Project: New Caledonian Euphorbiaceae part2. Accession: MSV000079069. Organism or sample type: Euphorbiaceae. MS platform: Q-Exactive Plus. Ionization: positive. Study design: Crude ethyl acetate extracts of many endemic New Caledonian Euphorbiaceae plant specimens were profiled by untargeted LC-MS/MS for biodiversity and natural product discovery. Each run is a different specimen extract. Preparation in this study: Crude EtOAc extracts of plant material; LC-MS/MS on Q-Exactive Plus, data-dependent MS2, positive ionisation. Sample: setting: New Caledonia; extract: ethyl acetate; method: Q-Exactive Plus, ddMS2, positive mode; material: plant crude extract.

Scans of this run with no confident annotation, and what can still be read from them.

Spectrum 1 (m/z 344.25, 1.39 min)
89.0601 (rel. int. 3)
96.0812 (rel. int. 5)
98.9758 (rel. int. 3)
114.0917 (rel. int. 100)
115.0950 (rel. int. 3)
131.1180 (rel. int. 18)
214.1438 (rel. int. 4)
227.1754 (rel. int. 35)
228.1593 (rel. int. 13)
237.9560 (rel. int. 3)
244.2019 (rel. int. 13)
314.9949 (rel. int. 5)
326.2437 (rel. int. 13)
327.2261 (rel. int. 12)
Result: Small ions: 131.1180 C6H15N2O+, 114.0917 C6H12NO+, 96.0812 C6H10N+. No confident formula. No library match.

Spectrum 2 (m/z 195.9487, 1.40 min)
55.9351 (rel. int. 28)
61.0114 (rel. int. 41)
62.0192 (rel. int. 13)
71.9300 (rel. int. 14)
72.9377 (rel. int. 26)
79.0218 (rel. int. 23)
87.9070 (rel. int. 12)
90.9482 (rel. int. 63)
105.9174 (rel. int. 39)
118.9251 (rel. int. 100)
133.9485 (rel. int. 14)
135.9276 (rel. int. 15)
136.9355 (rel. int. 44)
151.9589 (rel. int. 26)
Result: Reads as inorganic or metal-containing ion.

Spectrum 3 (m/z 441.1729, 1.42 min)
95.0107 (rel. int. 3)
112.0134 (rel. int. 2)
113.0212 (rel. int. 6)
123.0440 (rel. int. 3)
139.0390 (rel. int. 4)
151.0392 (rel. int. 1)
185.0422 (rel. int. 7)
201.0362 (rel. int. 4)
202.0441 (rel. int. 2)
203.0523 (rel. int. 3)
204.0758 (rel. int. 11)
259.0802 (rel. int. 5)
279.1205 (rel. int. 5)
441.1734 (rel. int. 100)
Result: Small ions: 139.0390 C7H7O3+, 123.0440 C7H7O2+. No confident formula. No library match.

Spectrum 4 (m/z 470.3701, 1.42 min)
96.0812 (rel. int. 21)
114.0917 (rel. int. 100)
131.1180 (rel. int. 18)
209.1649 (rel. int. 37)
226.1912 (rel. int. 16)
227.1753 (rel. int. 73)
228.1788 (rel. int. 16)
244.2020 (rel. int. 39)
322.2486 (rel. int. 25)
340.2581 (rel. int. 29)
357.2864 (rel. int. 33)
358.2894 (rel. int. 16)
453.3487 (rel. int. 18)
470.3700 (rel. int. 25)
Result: Small ions: 131.1180 C6H15N2O+, 114.0917 C6H12NO+, 96.0812 C6H10N+. No confident formula. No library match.

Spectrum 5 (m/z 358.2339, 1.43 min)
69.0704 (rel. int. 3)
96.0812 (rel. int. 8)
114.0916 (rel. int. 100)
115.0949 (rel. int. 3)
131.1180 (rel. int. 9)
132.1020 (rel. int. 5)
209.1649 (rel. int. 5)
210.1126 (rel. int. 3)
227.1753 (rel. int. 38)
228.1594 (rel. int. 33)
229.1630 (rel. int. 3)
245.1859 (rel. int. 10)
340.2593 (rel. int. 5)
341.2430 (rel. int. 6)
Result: Small ions: 131.1180 C6H15N2O+, 114.0916 C6H12NO+, 96.0812 C6H10N+. No confident formula. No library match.

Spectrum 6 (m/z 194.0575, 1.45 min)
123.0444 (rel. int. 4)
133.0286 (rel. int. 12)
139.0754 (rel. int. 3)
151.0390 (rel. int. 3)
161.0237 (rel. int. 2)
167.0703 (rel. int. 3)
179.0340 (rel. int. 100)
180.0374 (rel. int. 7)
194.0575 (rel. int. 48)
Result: Probably not a sample metabolite as such: calcium adduct ion, CaC4H14N2O4+.

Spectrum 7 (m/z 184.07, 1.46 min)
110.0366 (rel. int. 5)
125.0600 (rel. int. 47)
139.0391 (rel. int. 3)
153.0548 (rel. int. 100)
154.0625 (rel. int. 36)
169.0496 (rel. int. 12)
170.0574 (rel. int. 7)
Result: No confident formula. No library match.

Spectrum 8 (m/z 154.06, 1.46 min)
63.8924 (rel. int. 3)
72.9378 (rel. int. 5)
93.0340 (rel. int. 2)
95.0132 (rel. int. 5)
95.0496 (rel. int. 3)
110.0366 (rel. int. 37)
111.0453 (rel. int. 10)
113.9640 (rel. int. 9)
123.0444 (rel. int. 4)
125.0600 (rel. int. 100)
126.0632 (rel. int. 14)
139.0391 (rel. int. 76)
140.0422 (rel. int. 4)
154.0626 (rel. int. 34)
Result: Small ions: 95.0132 C5H3O2+. No confident formula. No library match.

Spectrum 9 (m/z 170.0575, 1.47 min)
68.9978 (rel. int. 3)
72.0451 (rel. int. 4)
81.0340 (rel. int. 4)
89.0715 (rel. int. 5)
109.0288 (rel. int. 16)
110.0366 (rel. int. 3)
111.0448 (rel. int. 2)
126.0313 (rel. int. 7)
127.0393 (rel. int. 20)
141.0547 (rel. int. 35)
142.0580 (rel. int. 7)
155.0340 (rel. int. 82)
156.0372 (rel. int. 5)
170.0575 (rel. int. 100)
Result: Small ions: 155.0340 C7H7O4+, 141.0547 C7H9O3+, 127.0393 C6H7O3+, 109.0288 C6H5O2+. No confident formula. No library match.

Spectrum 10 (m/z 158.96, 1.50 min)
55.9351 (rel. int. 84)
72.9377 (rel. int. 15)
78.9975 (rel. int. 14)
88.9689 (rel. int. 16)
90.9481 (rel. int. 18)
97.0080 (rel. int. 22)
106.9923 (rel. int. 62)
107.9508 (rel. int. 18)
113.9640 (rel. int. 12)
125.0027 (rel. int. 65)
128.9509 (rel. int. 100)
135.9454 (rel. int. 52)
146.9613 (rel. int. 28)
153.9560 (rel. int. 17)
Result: Reads as inorganic or metal-containing ion.

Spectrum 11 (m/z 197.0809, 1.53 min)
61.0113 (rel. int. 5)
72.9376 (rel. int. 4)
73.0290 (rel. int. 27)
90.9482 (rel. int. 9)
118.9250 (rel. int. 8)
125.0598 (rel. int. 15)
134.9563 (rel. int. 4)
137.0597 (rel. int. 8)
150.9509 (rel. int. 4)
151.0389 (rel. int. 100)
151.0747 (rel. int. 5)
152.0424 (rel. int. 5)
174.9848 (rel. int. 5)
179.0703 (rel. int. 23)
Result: Small ions: 151.0389 C8H7O3+, 125.0598 C7H9O2+, 73.0290 C3H5O2+. No confident formula. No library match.

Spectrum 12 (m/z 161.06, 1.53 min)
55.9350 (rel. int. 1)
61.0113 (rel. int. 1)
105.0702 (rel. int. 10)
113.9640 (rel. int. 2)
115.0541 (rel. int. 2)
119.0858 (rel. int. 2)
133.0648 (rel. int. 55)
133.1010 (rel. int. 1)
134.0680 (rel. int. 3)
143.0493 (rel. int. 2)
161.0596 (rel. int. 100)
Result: Small ions: 105.0702 C8H9+. No confident formula. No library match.

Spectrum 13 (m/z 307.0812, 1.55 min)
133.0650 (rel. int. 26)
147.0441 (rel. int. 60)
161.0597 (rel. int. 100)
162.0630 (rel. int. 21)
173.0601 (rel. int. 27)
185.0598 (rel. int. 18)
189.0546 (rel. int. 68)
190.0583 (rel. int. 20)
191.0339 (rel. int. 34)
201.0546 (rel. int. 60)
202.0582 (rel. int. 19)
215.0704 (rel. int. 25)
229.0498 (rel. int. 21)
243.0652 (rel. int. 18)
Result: No confident formula. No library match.

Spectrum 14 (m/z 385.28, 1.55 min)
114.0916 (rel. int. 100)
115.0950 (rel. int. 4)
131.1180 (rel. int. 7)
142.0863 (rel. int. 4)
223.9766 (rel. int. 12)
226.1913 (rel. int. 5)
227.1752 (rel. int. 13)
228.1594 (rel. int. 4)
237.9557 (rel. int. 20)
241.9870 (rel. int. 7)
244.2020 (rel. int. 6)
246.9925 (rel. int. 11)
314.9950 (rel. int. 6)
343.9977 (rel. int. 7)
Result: Small ions: 131.1180 C6H15N2O+, 114.0916 C6H12NO+. No confident formula. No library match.

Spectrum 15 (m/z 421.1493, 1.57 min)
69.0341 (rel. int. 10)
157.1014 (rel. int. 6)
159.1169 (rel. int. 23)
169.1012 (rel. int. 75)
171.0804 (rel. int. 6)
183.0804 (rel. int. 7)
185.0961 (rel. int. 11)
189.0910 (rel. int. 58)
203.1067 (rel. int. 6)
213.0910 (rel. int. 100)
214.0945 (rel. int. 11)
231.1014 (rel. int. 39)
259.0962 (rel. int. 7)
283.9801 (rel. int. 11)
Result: Small ions: 171.0804 C12H11O+, 169.1012 C13H13+, 159.1169 C12H15+, 157.1014 C12H13+. No confident formula. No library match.

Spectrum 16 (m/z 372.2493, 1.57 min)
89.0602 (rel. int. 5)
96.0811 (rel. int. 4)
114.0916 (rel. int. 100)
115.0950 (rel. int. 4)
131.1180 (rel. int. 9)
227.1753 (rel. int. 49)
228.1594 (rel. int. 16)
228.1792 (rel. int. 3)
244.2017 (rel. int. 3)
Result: Small ions: 131.1180 C6H15N2O+, 114.0916 C6H12NO+. No confident formula. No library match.

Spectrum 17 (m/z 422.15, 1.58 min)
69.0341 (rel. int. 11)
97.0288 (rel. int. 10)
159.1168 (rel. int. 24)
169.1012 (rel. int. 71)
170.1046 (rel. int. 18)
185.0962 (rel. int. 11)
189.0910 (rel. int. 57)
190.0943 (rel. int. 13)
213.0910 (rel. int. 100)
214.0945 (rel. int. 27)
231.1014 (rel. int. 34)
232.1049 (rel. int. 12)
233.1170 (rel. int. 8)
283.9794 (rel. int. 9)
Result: Small ions: 169.1012 C13H13+, 159.1168 C12H15+, 97.0288 C5H5O2+, 69.0341 C4H5O+. No confident formula. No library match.

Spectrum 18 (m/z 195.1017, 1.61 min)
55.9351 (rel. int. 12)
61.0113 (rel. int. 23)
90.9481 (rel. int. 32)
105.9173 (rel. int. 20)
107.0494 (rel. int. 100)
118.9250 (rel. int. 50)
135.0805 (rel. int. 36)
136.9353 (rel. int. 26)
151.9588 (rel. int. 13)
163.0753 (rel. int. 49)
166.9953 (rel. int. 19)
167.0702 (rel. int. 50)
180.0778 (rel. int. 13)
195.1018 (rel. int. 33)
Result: Small ions: 135.0805 C9H11O+, 107.0494 C7H7O+. No confident formula. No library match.

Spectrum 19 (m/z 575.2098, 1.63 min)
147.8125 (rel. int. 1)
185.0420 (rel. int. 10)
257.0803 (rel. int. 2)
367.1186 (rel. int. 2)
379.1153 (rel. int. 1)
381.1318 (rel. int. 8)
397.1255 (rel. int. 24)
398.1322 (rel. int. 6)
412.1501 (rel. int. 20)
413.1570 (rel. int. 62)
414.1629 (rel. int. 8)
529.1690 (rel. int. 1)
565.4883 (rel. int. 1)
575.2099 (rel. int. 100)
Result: No confident formula. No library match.

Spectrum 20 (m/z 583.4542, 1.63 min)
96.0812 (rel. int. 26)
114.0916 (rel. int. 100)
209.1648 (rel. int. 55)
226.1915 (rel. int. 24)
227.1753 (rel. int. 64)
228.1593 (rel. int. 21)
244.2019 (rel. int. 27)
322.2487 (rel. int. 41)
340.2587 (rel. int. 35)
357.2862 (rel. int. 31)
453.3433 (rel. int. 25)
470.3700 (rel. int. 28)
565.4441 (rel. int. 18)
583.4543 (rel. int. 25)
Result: Small ions: 114.0916 C6H12NO+, 96.0812 C6H10N+. No confident formula. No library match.

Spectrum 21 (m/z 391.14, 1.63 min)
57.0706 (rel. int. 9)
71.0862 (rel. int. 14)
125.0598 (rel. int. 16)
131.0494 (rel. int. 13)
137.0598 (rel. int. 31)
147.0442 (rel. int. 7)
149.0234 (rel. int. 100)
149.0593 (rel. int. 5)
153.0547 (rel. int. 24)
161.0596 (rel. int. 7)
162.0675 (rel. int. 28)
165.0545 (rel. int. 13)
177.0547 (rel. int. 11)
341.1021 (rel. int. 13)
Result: Small ions: 153.0547 C8H9O3+, 125.0598 C7H9O2+, 71.0862 C5H11+. No confident formula. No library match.

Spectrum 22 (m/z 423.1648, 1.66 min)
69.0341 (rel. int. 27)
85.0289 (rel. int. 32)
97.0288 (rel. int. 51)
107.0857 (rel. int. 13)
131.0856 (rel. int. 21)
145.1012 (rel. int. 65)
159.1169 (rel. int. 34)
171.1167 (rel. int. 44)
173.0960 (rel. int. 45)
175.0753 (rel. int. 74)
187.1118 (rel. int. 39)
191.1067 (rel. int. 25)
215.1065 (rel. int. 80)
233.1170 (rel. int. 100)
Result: Small ions: 173.0960 C12H13O+, 171.1167 C13H15+, 159.1169 C12H15+, 145.1012 C11H13+, 131.0856 C10H11+, 107.0857 C8H11+, 97.0288 C5H5O2+, 85.0289 C4H5O2+. No confident formula. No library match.

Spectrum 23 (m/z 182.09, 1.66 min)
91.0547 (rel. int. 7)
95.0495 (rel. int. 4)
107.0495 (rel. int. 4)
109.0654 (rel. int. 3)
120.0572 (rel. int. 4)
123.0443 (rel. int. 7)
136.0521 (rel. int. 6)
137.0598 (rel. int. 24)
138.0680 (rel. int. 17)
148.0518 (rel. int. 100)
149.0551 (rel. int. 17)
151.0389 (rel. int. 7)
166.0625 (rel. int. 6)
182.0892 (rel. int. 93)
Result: No confident formula. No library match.

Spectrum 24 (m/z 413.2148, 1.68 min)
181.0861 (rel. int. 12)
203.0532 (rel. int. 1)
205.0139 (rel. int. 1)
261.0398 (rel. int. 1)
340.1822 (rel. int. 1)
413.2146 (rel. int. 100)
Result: No confident formula. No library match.

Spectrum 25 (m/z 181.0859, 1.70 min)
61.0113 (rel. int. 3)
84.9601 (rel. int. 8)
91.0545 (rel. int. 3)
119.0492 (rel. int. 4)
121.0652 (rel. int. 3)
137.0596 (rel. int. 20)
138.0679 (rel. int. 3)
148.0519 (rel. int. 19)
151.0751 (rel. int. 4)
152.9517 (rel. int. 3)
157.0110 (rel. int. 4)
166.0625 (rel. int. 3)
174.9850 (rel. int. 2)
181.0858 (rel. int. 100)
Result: Small ions: 121.0652 C8H9O+, 91.0545 C7H7+. Often a marker: 91.0545 (benzyl or tropylium); isomers are possible. No confident formula. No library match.

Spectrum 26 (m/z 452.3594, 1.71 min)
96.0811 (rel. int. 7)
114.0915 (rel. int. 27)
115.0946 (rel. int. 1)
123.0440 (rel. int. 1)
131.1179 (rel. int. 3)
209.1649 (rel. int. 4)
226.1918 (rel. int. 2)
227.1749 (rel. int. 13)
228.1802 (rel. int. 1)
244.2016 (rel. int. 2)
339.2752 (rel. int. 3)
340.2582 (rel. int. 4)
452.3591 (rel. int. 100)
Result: Small ions: 131.1179 C6H15N2O+, 114.0915 C6H12NO+, 96.0811 C6H10N+. No confident formula. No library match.

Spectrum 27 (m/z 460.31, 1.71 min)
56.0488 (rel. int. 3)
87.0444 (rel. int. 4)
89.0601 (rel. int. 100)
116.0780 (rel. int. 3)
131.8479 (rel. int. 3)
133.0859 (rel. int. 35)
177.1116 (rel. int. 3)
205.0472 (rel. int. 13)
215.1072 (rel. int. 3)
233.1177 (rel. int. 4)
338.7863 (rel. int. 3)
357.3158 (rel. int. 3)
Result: Small ions: 133.0859 C6H13O3+, 89.0601 C4H9O2+. Often a marker: 133.0859 (polyethylene glycol unit), 89.0601 (polyethylene glycol unit); isomers are possible. No confident formula. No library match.

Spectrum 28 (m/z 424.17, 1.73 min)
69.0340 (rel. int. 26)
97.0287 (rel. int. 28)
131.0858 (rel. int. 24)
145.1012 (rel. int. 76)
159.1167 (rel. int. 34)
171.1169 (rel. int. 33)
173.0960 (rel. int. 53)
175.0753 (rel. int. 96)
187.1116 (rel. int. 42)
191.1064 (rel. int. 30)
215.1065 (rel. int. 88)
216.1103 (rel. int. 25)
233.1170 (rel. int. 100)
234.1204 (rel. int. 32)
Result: Tentative composition C21H27O9+. The selected precursor is its M+1 isotope peak.

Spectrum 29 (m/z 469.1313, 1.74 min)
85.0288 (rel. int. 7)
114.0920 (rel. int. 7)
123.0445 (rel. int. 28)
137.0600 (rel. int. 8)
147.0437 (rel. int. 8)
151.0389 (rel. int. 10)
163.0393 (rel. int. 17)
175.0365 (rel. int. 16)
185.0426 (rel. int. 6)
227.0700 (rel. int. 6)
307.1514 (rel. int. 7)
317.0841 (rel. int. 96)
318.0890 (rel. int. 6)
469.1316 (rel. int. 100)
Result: Small ions: 137.0600 C8H9O2+, 123.0445 C7H7O2+, 114.0920 C6H12NO+, 85.0288 C4H5O2+. No confident formula. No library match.
